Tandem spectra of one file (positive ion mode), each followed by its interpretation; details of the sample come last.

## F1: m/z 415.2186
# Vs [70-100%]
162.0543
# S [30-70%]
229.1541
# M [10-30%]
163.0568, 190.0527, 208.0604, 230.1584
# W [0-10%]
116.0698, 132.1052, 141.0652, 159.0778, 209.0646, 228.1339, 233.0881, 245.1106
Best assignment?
By mass alone: 141.0652 C6H9N2O2+, 116.0698 C5H10NO2+. No formula scored well. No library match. It comes off at 1.9 min.

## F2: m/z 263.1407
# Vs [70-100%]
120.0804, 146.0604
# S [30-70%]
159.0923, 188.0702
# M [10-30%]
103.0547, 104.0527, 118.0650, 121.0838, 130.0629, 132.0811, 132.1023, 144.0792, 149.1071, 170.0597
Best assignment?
Ion formula probably C14H19N2O3+. This scan alone may not settle the call. It comes off at 1.9 min.
Annotated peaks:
  188.0702 C11H10NO2+ loss of C3H9NO
  170.0597 C11H8NO+ loss of C3H11NO2
  159.0923 C10H11N2+
  149.1071 C9H13N2+
  146.0604 C9H8NO+
  132.1023 C6H14NO2+
  132.0811 C9H10N+
  120.0804 C8H10N+
  118.0650 C8H8N+
  103.0547 C8H7+

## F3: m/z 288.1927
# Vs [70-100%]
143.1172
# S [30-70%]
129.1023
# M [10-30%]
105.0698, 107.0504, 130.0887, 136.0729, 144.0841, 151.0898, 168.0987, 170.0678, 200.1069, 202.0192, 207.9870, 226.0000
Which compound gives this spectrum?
By mass alone: 129.1023 C6H13N2O+, 105.0698 C8H9+. No formula scored well. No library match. It comes off at 1.9 min.

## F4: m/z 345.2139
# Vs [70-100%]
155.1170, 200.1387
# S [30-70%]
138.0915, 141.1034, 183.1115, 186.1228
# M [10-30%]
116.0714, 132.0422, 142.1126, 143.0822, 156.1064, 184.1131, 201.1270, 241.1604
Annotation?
Ion formula probably C15H29N4O5+. This scan alone may not settle the call. It comes off at 1.9 min.
Annotated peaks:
  200.1387 C9H18N3O2+
  186.1228 C8H16N3O2+
  183.1115 C9H15N2O2+
  155.1170 C8H15N2O+
  143.0822 C6H11N2O2+
  138.0915 C8H12NO+
  116.0714 C5H10NO2+

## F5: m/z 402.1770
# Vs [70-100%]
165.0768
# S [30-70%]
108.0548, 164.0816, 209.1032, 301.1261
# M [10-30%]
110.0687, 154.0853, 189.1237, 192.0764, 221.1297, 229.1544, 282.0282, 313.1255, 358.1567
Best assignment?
By mass alone: 108.0548 C5H6N3+. No formula scored well. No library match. It comes off at 2.0 min.

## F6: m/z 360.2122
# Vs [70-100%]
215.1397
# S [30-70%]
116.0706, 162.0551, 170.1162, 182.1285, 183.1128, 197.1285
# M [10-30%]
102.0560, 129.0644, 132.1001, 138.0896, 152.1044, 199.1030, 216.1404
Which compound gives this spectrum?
Ion formula probably C16H30N3O6+. It comes off at 2.0 min.
Annotated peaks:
  215.1397 C10H19N2O3+
  197.1285 C10H17N2O2+
  183.1128 C9H15N2O2+
  182.1285 C9H16N3O+
  170.1162 C9H16NO2+
  162.0551 C9H8NO2+
  116.0706 C5H10NO2+

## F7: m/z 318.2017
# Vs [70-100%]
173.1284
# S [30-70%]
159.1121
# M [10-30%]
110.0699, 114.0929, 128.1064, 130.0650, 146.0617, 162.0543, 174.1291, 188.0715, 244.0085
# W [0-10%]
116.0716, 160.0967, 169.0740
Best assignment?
Ion formula probably C14H28N3O5+. It comes off at 2.0 min.
Possible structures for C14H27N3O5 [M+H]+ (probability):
  Ser-Leu-Val, CC(C)CC(NC(=O)C(N)CO)C(=O)NC(C(=O)O)C(C)C, p=7%
  Leu-Ser-Val, CC(C)CC(N)C(=O)NC(CO)C(=O)NC(C(=O)O)C(C)C, p=7%
  something else, p=86%
Annotated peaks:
  173.1284 C8H17N2O2+
  162.0543 C9H8NO2+
  160.0967 C7H14NO3+
  159.1121 C7H15N2O2+
  130.0650 C9H8N+
  128.1064 C7H14NO+

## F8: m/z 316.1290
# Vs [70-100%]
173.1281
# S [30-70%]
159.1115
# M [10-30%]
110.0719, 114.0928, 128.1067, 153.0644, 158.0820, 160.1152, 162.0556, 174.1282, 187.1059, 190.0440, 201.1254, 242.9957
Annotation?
Ion formula probably C16H18N3O4+. It comes off at 2.1 min.

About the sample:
Organisms in the study include: Homo sapiens, Rattus norvegicus
Instrument: maXis
Preparation in this study: Stool extracts, C18 reversed-phase UHPLC, Bruker maXis Impact QTOF, positive polarity LC-MS/MS.
Material: stool
Method: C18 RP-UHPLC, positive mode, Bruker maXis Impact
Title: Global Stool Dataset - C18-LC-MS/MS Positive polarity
